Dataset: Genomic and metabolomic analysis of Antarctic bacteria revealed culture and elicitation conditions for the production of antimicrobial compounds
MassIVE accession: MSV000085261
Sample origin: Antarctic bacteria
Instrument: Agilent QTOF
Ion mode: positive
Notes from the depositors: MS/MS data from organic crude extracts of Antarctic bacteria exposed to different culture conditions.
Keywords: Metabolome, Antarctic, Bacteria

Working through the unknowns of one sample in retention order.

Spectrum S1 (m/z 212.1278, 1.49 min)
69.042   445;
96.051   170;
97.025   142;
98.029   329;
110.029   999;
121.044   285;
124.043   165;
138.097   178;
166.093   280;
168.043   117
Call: Ion formula probably C11H18NO3+. A better scan would help confirm this. Much of the strong signal is not assigned to this ion.

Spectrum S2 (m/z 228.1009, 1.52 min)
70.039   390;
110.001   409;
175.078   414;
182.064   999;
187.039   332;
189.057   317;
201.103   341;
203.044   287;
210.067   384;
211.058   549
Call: Ion formula probably C14H14NO2+. A better scan would help confirm this.

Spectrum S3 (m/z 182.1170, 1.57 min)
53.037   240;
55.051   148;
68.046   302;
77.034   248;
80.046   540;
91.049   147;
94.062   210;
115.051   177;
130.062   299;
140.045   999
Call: Ion formula probably C10H16NO2+. Much of the strong signal is not assigned to this ion.
